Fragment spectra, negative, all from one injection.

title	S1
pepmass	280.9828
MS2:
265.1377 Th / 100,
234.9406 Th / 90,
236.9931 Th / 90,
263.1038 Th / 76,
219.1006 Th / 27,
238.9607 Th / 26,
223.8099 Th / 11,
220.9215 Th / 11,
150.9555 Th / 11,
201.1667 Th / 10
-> Precursor loses CO2 to 236.9931, C2H6O to 234.9406. Retention time: 66.8 min. Energy setting: 35.

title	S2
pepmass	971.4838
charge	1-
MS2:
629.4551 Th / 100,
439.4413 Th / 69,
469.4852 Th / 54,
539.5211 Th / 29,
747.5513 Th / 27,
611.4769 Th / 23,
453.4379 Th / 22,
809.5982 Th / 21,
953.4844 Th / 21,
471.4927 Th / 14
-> Tentative composition C48H75O20-. A better scan would help confirm this. Some main peaks are unassigned, so the spectrum may be mixed. Retention time: 60.5 min. Energy setting: 35.

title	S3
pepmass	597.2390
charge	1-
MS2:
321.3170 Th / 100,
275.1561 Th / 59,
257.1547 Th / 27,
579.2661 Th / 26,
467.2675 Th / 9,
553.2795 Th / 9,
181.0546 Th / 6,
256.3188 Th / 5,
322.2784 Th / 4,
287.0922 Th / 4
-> Ranked ion formulas (unconfirmed): C29H43O9P2- (61% of fragment height). Retention time: 63.4 min. Energy setting: 35.

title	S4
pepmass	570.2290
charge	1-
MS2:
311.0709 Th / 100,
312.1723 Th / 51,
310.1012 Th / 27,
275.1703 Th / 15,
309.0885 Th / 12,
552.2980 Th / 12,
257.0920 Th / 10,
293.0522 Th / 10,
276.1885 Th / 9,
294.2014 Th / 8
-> Unassigned. Retention time: 62.3 min. Energy setting: 35.

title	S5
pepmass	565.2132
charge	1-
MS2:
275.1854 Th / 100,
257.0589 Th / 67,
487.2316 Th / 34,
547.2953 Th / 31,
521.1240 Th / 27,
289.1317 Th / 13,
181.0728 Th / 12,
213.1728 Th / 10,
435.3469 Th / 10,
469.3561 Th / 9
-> Ranked ion formulas (unconfirmed): C18H38N4O14P- (58% of fragment height). Retention time: 60.3 min. Energy setting: 35.

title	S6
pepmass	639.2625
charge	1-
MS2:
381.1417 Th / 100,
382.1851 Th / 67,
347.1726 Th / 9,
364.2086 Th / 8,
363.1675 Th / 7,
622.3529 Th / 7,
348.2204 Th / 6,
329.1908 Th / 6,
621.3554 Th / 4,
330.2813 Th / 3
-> Ranked ion formulas (unconfirmed): C25H44N4O13P- (80% of fragment height). Retention time: 60.4 min. Energy setting: 35.

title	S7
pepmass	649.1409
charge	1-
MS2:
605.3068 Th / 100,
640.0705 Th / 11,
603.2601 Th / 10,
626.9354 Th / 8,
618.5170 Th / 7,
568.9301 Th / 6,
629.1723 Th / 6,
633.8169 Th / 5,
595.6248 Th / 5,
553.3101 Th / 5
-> Tentative composition C29H29O17-. Some main peaks are unassigned, so the spectrum may be mixed. Retention time: 62.9 min. Energy setting: 35.

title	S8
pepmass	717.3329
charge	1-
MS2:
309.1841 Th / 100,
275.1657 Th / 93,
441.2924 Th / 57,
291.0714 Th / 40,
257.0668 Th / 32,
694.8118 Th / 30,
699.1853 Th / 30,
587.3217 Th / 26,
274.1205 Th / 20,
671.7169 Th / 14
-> Tentative composition C34H53O16-. Retention time: 66.5 min. Energy setting: 35.

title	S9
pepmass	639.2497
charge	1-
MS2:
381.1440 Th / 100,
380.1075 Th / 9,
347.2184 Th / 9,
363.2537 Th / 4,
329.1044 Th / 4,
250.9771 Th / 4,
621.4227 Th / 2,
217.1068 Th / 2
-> Ranked ion formulas (unconfirmed): C35H38F3N2O4S- (90% of fragment height). The first would be C35H39F3N2O4S as [M-H]-. Retention time: 61.5 min. Energy setting: 35.

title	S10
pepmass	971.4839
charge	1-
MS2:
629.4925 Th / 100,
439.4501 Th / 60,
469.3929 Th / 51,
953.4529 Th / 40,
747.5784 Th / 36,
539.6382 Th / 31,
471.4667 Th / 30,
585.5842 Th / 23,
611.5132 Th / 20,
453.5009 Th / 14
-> Tentative composition C48H75O20-. A better scan would help confirm this. Retention time: 60.5 min. Energy setting: 35.

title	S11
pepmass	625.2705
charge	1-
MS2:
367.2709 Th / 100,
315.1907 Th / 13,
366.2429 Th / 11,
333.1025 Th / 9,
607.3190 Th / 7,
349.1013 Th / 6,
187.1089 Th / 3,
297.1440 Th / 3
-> Ranked ion formulas (unconfirmed): C32H41N4O7S- (85% of fragment height). Retention time: 64.2 min. Energy setting: 35.

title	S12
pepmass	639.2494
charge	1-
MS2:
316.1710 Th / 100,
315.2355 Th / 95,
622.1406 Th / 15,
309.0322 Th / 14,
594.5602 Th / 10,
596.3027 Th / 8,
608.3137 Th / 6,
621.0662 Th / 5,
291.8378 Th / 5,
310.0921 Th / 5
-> Ranked ion formulas (unconfirmed): C32H39N4O8S- (48% of fragment height). Retention time: 65.8 min. Energy setting: 35.

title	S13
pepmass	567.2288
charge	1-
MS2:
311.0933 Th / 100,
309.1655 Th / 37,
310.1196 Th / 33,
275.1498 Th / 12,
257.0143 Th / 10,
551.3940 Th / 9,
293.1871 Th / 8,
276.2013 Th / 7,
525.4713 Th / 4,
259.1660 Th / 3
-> Ranked ion formulas (unconfirmed): C29H35N4O6S- (75% of fragment height). Retention time: 62.0 min. Energy setting: 35.

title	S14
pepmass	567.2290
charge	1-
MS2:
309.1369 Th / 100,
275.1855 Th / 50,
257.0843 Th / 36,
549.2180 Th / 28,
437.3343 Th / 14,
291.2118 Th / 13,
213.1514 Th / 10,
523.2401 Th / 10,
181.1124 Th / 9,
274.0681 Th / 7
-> Ranked ion formulas (unconfirmed): C29H35N4O6S- (71% of fragment height). Precursor loses H2O to 549.2180, CO2 to 523.2401. Retention time: 63.3 min. Energy setting: 35.

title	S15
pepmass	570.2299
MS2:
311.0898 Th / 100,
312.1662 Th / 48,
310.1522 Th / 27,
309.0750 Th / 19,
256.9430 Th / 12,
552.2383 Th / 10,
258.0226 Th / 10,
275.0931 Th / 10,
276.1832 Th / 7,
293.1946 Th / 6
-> No annotation. Retention time: 62.4 min. Energy setting: 35.

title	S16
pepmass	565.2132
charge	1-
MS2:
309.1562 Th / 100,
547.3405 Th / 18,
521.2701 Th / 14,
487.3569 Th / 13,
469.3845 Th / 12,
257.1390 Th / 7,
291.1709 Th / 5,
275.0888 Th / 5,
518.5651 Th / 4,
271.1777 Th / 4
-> Not annotated. Retention time: 65.4 min. Energy setting: 35.

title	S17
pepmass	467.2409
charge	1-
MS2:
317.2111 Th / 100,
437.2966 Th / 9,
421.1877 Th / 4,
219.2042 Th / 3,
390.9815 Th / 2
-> Ranked ion formulas (unconfirmed): C23H35N2O8- (58% of fragment height). Retention time: 59.0 min. Energy setting: 35.

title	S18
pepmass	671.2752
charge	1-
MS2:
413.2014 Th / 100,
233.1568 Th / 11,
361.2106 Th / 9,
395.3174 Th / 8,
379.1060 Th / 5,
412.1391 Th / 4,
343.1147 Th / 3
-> Ranked ion formulas (unconfirmed): C33H43N4O9S- (85% of fragment height). Retention time: 61.7 min. Energy setting: 35.

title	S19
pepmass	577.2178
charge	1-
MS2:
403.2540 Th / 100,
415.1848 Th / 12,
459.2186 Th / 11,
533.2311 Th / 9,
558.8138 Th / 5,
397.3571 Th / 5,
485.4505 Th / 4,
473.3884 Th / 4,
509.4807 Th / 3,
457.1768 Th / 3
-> Ranked ion formulas (unconfirmed): C23H37N4O11S- (55% of fragment height). Retention time: 65.3 min. Energy setting: 35.

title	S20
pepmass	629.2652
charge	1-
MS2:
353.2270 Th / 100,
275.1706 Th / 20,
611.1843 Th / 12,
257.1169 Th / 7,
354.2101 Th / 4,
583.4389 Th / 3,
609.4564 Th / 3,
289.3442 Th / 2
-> Ranked ion formulas (unconfirmed): C30H47O10P2- (57% of fragment height). The first would be C30H48O10P2 as [M-H]-. If C30H47O10P2-: peaks explained: 353.2270 C27H29-, 257.1169 C9H22O6P-. Retention time: 59.8 min. Energy setting: 35.

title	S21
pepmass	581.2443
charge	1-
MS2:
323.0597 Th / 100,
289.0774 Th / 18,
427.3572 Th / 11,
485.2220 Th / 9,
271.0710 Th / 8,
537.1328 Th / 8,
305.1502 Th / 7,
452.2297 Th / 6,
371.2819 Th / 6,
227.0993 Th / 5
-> Ranked ion formulas (unconfirmed): C30H37N4O6S- (61% of fragment height). Retention time: 62.7 min. Energy setting: 35.

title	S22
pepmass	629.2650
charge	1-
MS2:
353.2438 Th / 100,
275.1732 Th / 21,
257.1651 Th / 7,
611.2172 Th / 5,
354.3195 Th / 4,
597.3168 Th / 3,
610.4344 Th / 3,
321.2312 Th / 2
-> Ranked ion formulas (unconfirmed): C24H46N4O11PS- (70% of fragment height). Retention time: 59.7 min. Energy setting: 35.

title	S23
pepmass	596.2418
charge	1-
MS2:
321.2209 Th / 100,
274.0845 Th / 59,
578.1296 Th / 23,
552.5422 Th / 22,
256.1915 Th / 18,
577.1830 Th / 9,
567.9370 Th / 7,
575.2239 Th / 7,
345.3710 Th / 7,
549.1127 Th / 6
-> Unknown. Retention time: 64.3 min. Energy setting: 35.

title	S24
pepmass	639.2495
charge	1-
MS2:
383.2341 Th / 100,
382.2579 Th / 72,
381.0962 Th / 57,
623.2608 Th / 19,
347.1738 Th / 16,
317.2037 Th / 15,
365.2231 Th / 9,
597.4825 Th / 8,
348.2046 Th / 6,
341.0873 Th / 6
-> Ranked ion formulas (unconfirmed): C32H39N4O8S- (76% of fragment height). Retention time: 61.7 min. Energy setting: 35.

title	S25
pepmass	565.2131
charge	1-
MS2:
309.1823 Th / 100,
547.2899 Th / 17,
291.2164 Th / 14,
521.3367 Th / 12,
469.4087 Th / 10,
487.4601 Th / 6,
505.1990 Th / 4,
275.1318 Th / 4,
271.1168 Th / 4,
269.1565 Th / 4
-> Ranked ion formulas (unconfirmed): C18H38N4O14P- (48% of fragment height). Retention time: 65.4 min. Energy setting: 35.

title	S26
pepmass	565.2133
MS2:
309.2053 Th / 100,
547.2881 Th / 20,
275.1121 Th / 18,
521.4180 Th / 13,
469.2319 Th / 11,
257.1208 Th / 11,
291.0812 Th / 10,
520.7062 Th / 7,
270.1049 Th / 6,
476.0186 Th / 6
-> Ranked ion formulas (unconfirmed): C35H31F2N2OS- (58% of fragment height). Retention time: 65.4 min. Energy setting: 35.

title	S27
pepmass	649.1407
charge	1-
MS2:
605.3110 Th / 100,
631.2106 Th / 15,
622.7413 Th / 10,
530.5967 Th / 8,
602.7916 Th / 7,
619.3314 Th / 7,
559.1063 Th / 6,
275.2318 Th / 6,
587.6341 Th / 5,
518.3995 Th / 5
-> Tentative composition C29H29O17-. Some main peaks are unassigned, so the spectrum may be mixed. Retention time: 59.9 min. Energy setting: 35.

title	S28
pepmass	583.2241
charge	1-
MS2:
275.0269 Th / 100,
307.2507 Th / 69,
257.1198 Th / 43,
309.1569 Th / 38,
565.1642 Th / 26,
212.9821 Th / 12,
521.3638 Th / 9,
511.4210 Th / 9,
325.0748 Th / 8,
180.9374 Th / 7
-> Tentative composition C24H39O16-. Retention time: 60.1 min. Energy setting: 35.

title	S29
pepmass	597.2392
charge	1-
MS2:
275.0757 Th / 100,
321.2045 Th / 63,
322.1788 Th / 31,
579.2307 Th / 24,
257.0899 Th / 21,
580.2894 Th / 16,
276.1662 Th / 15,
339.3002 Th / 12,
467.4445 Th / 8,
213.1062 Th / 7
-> Ranked ion formulas (unconfirmed): C30H37N4O7S- (65% of fragment height). Precursor loses H2O to 579.2307. Retention time: 61.1 min. Energy setting: 35.

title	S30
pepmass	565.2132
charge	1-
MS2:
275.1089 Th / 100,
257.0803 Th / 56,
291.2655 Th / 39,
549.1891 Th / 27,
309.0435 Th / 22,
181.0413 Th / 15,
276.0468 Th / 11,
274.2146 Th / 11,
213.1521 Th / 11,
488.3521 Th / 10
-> Ranked ion formulas (unconfirmed): C18H38N4O14P- (66% of fragment height). Retention time: 60.3 min. Energy setting: 35.

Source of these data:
Listed for the study as a whole: Petroselinum crispum, blank sample
Mass spectrometer: LTQ-FT (Thermo Fisher Scientific)
Sample: organism: Petroselinum crispum; treatment: cultivation shelf grown, 15N labeled; cultivar: Paramount; tissue: root
Dataset: LC-MS analysis of parsley
